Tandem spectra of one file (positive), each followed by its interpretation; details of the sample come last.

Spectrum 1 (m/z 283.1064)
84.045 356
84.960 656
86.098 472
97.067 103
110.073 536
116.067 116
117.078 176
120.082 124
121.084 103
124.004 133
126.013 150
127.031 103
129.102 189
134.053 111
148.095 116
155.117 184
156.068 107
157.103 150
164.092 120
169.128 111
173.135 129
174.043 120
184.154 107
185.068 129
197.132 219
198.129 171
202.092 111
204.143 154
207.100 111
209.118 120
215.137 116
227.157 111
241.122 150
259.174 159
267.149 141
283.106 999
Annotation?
Ion formula probably C14H16N2NaO3+. This ion alone may not settle the call. Eluted at 1.6 min.

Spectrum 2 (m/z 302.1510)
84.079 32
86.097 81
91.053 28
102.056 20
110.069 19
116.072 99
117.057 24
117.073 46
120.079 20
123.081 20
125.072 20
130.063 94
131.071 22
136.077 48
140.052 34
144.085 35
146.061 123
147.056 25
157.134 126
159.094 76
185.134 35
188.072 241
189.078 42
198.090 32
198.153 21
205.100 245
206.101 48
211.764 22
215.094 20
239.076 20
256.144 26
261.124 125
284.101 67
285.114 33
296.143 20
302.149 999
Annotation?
Ion formula C16H20N3O3+; adduct and structure open. Class: Carboxylic acids and derivatives. Eluted at 1.6 min.
Fragment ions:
- 86.097 C5H12N+
- 91.053 C7H7+
- 102.056 C4H8NO2+
- 116.072 C5H10NO2+ loss of C11H10N2O
- 123.081 C8H11O+ loss of C8H9N3O2
- 125.072 C6H9N2O+ loss of C10H11NO2
- 131.071 C6H11O3+ loss of C10H9N3
- 136.077 C8H10NO+ loss of C8H10N2O2
- 146.061 C9H8NO+ loss of C7H12N2O2
- 147.056 C8H7N2O+ loss of C8H13NO2
- 185.134 C14H17+ loss of C2H3N3O3
- 188.072 C11H10NO2+ loss of C5H10N2O
- 189.078 C11H11NO2+•
- 256.144 C15H18N3O+ loss of CH2O2
- 261.124 C14H17N2O3+ loss of C2H3N
- 302.149 C16H20N3O3+ (precursor)

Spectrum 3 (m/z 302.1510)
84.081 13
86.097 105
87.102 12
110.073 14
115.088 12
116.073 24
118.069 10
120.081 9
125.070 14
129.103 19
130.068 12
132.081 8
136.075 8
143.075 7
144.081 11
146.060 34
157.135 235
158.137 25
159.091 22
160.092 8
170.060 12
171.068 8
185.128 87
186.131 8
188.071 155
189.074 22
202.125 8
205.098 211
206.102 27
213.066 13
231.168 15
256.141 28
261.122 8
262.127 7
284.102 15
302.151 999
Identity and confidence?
Ion formula C16H20N3O3+; adduct and structure open. Class: Carboxylic acids and derivatives. Eluted at 1.6 min.
Fragment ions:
- 84.081 C5H10N+
- 86.097 C5H12N+
- 115.088 C5H11N2O+ loss of C11H9NO2
- 129.103 C6H13N2O+ loss of C10H7NO2
- 144.081 C10H10N+ loss of C6H10N2O3
- 146.060 C9H8NO+ loss of C7H12N2O2
- 170.060 C11H8NO+ loss of C5H12N2O2
- 188.071 C11H10NO2+ loss of C5H10N2O
- 205.098 C11H13N2O2+ loss of C5H7NO
- 213.066 C12H9N2O2+ loss of C4H11NO
- 302.151 C16H20N3O3+ (precursor)

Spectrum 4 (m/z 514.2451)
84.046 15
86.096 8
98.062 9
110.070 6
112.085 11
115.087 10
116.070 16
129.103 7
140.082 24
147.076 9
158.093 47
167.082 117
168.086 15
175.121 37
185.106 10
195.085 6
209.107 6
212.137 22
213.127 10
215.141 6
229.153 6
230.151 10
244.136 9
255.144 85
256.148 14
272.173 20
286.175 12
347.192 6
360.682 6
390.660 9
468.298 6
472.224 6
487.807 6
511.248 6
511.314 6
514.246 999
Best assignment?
Ion C21H36N7O6S+, likely [M+H]+ of C21H35N7O6S; structure open. Eluted at 1.6 min.
Structure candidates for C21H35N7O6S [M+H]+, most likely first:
- CSCCC(NC(=O)C1CCC(=O)N1)C(=O)N1CCCC1C(=O)NC(CCCNC(=N)N)C(=O)O (in silico) (10%)
- other (90%)
Fragment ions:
- 84.046 C4H6NO+
- 86.096 C5H12N+
- 115.087 C5H11N2O+
- 116.070 C5H10NO2+
- 129.103 C6H13N2O+
- 140.082 C6H10N3O+
- 158.093 C6H12N3O2+
- 167.082 C8H11N2O2+
- 212.137 C5H18N5O4+
- 215.141 C10H19N2O3+
- 230.151 C10H20N3O3+
- 272.173 C11H22N5O3+
- 472.224 C20H34N5O6S+ loss of CH2N2
- 514.246 C21H36N7O6S+ (precursor)

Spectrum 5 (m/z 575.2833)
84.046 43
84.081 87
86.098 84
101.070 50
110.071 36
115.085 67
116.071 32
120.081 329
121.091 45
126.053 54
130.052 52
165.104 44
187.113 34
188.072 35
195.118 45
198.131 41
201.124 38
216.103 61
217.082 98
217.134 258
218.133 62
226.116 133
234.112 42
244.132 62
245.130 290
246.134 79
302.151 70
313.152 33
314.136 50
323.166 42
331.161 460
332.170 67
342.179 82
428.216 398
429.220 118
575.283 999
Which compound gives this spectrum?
Likely NC(=O)CCC(NC(=O)C1CCCN1C(=O)C1CCCN1C(=O)C(N)Cc1ccccc1)C(=O)NC(CO)C(=O)O or a close isomer (C27H38N6O8, [M+H]+). Class: Polypeptides. Eluted at 1.6 min.
Structure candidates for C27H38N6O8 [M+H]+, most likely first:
- NC(=O)CCC(NC(=O)C1CCCN1C(=O)C1CCCN1C(=O)C(N)Cc1ccccc1)C(=O)NC(CO)C(=O)O (74%)
- other (26%)
Fragment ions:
- 84.081 C5H10N+
- 86.098 C5H12N+
- 101.070 C4H9N2O+
- 110.071 C5H8N3+
- 116.071 C5H10NO2+
- 126.053 C4H6N4O+•
- 130.052 C8H6N2+•
- 165.104 C9H13N2O+
- 187.113 C13H15O+
- 188.072 C11H10NO2+
- 195.118 C15H15+
- 201.124 C9H17N2O3+
- 216.103 C13H14NO2+
- 217.082 C8H13N2O5+
- 217.134 C13H17N2O+
- 226.116 C5H16N5O5+
- 245.130 C14H17N2O2+
- 302.151 C16H20N3O3+
- 313.152 C13H21N4O5+
- 314.136 C13H20N3O6+
- 331.161 C13H23N4O6+
- 342.179 C14H24N5O5+
- 428.216 C18H30N5O7+ loss of C9H9NO
- 575.283 C27H39N6O8+ (precursor)

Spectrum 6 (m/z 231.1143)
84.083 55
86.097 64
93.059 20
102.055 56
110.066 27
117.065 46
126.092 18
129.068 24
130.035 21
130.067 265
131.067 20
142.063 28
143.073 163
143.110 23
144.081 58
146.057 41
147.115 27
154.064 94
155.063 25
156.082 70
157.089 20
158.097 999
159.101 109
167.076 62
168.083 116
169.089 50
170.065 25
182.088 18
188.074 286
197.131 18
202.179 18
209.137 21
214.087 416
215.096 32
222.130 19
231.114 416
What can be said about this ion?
[M+H]+ of C13H14N2O2, probably Tetrahydroharman-3-carboxylic acid, CC1NC(C(=O)O)Cc2c1[nH]c1ccccc21. Class: Harmala alkaloids. Eluted at 1.7 min.
Structure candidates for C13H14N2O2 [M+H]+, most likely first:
- Tetrahydroharman-3-carboxylic acid, CC1NC(C(=O)O)Cc2c1[nH]c1ccccc21 (81%)
- other (19%)
Fragment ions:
- 102.055 C4H8NO2+ loss of C9H7N
- 143.073 C10H9N+•
- 144.081 C10H10N+ loss of C3H5NO2
- 156.082 C11H10N+ loss of C2H5NO2
- 158.097 C11H12N+ loss of C2H3NO2
- 214.087 C13H12NO2+ loss of NH3
- 231.114 C13H15N2O2+ (precursor)

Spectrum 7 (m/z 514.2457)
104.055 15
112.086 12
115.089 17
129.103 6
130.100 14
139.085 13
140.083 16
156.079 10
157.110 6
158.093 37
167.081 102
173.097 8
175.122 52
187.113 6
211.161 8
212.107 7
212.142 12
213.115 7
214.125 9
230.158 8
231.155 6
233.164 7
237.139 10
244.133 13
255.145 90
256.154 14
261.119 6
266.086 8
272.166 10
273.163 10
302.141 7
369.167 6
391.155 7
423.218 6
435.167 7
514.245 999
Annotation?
Ion C21H36N7O6S+, likely [M+H]+ of C21H35N7O6S; structure open. A better scan would help confirm this. Eluted at 1.7 min.
Fragment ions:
- 129.103 C6H13N2O+
- 139.085 C5H9N5+•
- 140.083 C6H10N3O+
- 157.110 C6H13N4O+
- 158.093 C6H12N3O2+
- 167.081 C8H11N2O2+
- 173.097 C12H13O+
- 187.113 C13H15O+
- 230.158 C12H24NOS+
- 231.155 C11H23N2OS+
- 255.145 C11H19N4O3+
- 369.167 C18H21N6O3+ loss of C3H15NO3S
- 423.218 C19H31N6O3S+ loss of C2H5NO3
- 514.245 C21H36N7O6S+ (precursor)

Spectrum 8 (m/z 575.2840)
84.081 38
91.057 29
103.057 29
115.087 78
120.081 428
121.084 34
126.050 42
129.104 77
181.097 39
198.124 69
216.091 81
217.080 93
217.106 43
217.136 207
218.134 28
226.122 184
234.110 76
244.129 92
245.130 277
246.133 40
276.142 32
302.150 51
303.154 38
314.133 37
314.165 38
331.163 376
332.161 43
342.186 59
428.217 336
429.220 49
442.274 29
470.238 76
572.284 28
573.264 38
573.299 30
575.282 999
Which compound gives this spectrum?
Likely NC(=O)CCC(NC(=O)C1CCCN1C(=O)C1CCCN1C(=O)C(N)Cc1ccccc1)C(=O)NC(CO)C(=O)O or a close isomer (C27H38N6O8, [M+H]+). Class: Polypeptides. Eluted at 1.7 min.
Structure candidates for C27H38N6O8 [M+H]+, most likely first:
- NC(=O)CCC(NC(=O)C1CCCN1C(=O)C1CCCN1C(=O)C(N)Cc1ccccc1)C(=O)NC(CO)C(=O)O (74%)
- other (26%)
Fragment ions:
- 84.081 C5H10N+
- 115.087 C5H11N2O+
- 129.104 C6H13N2O+
- 198.124 C9H16N3O2+
- 216.091 C12H12N2O2+•
- 217.106 C6H13N6O3+
- 217.136 C13H17N2O+
- 234.110 C8H16N3O5+
- 244.129 C10H18N3O4+
- 245.130 C14H17N2O2+
- 302.150 C16H20N3O3+
- 314.133 C8H20N5O8+
- 314.165 C21H20N3+
- 331.163 C13H23N4O6+
- 332.161 C17H22N3O4+
- 442.274 C25H36N3O4+ loss of C2H3N3O4
- 470.238 C21H34N4O8+•
- 575.282 C27H39N6O8+ (precursor)

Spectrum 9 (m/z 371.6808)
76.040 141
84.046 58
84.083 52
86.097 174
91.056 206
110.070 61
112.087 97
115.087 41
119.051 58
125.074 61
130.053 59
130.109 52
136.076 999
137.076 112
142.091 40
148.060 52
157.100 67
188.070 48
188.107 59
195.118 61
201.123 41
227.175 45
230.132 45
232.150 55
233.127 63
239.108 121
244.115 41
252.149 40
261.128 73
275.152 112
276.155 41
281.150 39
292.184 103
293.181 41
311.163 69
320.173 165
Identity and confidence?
Fragments with one fitting formula: 91.056 C7H7+, 86.097 C5H12N+, 76.040 C2H6NO2+. Possible markers: 91.056 (benzyl or tropylium), 86.097 (leucine or isoleucine immonium). Eluted at 1.7 min.

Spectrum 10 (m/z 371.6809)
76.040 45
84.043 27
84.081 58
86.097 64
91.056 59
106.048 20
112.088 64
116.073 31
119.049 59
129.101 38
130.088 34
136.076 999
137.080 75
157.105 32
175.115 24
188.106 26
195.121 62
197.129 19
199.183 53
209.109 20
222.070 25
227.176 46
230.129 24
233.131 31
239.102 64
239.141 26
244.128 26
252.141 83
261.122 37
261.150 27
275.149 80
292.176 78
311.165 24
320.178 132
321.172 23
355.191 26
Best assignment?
Fragments with one fitting formula: 91.056 C7H7+, 86.097 C5H12N+, 84.081 C5H10N+. Eluted at 1.7 min.

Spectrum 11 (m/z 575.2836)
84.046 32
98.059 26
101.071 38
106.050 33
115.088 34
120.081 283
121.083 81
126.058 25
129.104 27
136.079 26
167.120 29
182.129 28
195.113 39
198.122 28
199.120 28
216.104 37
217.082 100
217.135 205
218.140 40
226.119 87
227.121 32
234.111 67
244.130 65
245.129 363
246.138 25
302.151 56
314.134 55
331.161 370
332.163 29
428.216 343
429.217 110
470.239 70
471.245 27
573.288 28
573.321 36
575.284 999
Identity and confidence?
Likely NC(=O)CCC(NC(=O)C1CCCN1C(=O)C1CCCN1C(=O)C(N)Cc1ccccc1)C(=O)NC(CO)C(=O)O or a close isomer (C27H38N6O8, [M+H]+). Class: Polypeptides. Eluted at 1.7 min.
Structure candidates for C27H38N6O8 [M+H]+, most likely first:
- NC(=O)CCC(NC(=O)C1CCCN1C(=O)C1CCCN1C(=O)C(N)Cc1ccccc1)C(=O)NC(CO)C(=O)O (75%)
- other (25%)
Fragment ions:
- 101.071 C4H9N2O+
- 106.050 C3H8NO3+
- 129.104 C6H13N2O+
- 167.120 C9H15N2O+
- 182.129 C9H16N3O+
- 195.113 C10H15N2O2+
- 199.120 C8H15N4O2+
- 216.104 C13H14NO2+
- 217.082 C8H13N2O5+
- 217.135 C13H17N2O+
- 226.119 C10H16N3O3+
- 244.130 C10H18N3O4+
- 245.129 C14H17N2O2+
- 302.151 C16H20N3O3+
- 428.216 C18H30N5O7+ loss of C9H9NO
- 471.245 C21H35N4O8+ loss of C6H4N2
- 575.284 C27H39N6O8+ (precursor)

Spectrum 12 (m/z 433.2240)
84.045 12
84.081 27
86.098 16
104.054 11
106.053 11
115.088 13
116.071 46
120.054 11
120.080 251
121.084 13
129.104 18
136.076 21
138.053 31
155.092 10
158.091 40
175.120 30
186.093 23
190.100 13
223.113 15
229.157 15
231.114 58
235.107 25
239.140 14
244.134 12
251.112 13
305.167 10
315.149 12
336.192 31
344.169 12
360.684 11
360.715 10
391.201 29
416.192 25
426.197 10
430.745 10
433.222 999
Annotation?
Fragments with one fitting formula: 129.104 C6H13N2O+, 116.071 C5H10NO2+, 115.088 C5H11N2O+, 86.098 C5H12N+, 84.081 C5H10N+. Eluted at 1.7 min.

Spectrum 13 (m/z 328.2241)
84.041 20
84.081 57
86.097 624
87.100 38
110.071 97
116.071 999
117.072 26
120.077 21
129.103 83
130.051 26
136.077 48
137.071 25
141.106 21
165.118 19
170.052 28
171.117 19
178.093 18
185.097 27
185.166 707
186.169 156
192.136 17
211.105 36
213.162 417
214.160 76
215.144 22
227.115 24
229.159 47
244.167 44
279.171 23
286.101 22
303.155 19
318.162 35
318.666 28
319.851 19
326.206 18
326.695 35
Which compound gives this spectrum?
[M+H]+ of C16H29N3O4; a weak lead is Ile-Val-Pro, CCC(C)C(N)C(=O)NC(C(=O)N1CCCC1C(=O)O)C(C)C or something close to it. Class: Carboxylic acids and derivatives. Eluted at 1.7 min.
Structure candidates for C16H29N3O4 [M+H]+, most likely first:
- Val-Leu-Pro, CC(C)CC(NC(=O)C(N)C(C)C)C(=O)N1CCCC1C(=O)O (29%)
- Val-Ile-Pro, CCC(C)C(NC(=O)C(N)C(C)C)C(=O)N1CCCC1C(=O)O (14%)
- Ile-Val-Pro, CCC(C)C(N)C(=O)NC(C(=O)N1CCCC1C(=O)O)C(C)C (6%)
- Leu-Val-Pro, CC(C)CC(N)C(=O)NC(C(=O)N1CCCC1C(=O)O)C(C)C (5%)
- other (46%)
Fragment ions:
- 84.081 C5H10N+
- 86.097 C5H12N+
- 110.071 C5H8N3+
- 116.071 C5H10NO2+
- 129.103 C6H13N2O+ loss of C10H17NO3
- 136.077 C8H10NO+ loss of C8H20N2O3
- 185.166 C10H21N2O+ loss of C6H9NO3
- 213.162 C11H21N2O2+ loss of C5H9NO2
- 214.160 C15H20N+ loss of CH10N2O4
- 244.167 C11H22N3O3+ loss of C5H8O

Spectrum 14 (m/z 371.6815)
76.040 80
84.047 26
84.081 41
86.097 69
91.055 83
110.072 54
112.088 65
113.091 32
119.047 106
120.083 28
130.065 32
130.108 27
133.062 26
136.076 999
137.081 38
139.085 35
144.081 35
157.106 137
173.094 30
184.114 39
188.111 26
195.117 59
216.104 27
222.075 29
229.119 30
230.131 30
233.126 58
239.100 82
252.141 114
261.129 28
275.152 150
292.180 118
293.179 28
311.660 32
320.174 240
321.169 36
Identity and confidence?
Fragments with one fitting formula: 91.055 C7H7+, 86.097 C5H12N+, 76.040 C2H6NO2+. Eluted at 1.7 min.

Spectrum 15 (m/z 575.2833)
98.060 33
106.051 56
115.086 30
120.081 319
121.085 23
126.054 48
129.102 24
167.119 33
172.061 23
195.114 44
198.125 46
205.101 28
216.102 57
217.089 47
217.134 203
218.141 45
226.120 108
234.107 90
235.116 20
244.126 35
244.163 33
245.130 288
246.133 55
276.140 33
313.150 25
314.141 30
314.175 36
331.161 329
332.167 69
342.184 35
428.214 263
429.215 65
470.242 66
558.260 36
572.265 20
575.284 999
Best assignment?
Likely NC(=O)CCC(NC(=O)C1CCCN1C(=O)C1CCCN1C(=O)C(N)Cc1ccccc1)C(=O)NC(CO)C(=O)O or a close isomer (C27H38N6O8, [M+H]+). Class: Polypeptides. Eluted at 1.7 min.
Structure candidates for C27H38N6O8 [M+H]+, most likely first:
- NC(=O)CCC(NC(=O)C1CCCN1C(=O)C1CCCN1C(=O)C(N)Cc1ccccc1)C(=O)NC(CO)C(=O)O (75%)
- other (25%)
Fragment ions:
- 98.060 C5H8NO+
- 106.051 C3H8NO3+
- 115.086 C5H11N2O+
- 126.054 C4H6N4O+•
- 129.102 C6H13N2O+
- 167.119 C9H15N2O+
- 195.114 C10H15N2O2+
- 198.125 C9H16N3O2+
- 205.101 C16H13+
- 217.134 C13H17N2O+
- 226.120 C10H16N3O3+
- 235.116 C6H15N6O4+
- 244.126 C5H18N5O6+
- 245.130 C14H17N2O2+
- 276.140 C19H18NO+
- 332.167 C22H22NO2+
- 428.214 C18H30N5O7+ loss of C9H9NO
- 470.242 C24H32N5O5+ loss of C3H7NO3
- 558.260 C27H36N5O8+ loss of NH3
- 575.284 C27H39N6O8+ (precursor)

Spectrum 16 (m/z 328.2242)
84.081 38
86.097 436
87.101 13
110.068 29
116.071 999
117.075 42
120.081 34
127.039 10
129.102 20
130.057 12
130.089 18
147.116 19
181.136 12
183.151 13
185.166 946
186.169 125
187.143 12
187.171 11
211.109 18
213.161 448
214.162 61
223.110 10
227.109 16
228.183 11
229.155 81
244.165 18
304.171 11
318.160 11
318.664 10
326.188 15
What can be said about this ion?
[M+H]+ of C16H29N3O4; a weak lead is Leu-Val-Pro, CC(C)CC(N)C(=O)NC(C(=O)N1CCCC1C(=O)O)C(C)C or something close to it. Class: Carboxylic acids and derivatives. Eluted at 1.7 min.
Structure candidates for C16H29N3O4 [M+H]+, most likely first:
- Ile-Val-Pro, CCC(C)C(N)C(=O)NC(C(=O)N1CCCC1C(=O)O)C(C)C (10%)
- Val-Ile-Pro, CCC(C)C(NC(=O)C(N)C(C)C)C(=O)N1CCCC1C(=O)O (8%)
- Leu-Val-Pro, CC(C)CC(N)C(=O)NC(C(=O)N1CCCC1C(=O)O)C(C)C (6%)
- Val-Leu-Pro, CC(C)CC(NC(=O)C(N)C(C)C)C(=O)N1CCCC1C(=O)O (4%)
- other (72%)
Fragment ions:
- 86.097 C5H12N+
- 116.071 C5H10NO2+
- 185.166 C10H21N2O+ loss of C6H9NO3
- 213.161 C11H21N2O2+ loss of C5H9NO2
- 229.155 C11H21N2O3+ loss of C5H9NO

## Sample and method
Species named by the depositors: Homo sapiens
Acquired on: maXis
Preparation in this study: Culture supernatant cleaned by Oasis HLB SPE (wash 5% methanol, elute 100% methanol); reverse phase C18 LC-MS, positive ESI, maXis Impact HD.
Sample metadata: setting: anaerobic; method: C18 reverse phase, positive ESI, maXis Impact HD; medium: tryptic soy broth; material: culture supernatant; strain: Clostridium clostridioforme 2 1 49FAA; extract: SPE, 100% methanol elution
Dataset: HMP cultures full set
MassIVE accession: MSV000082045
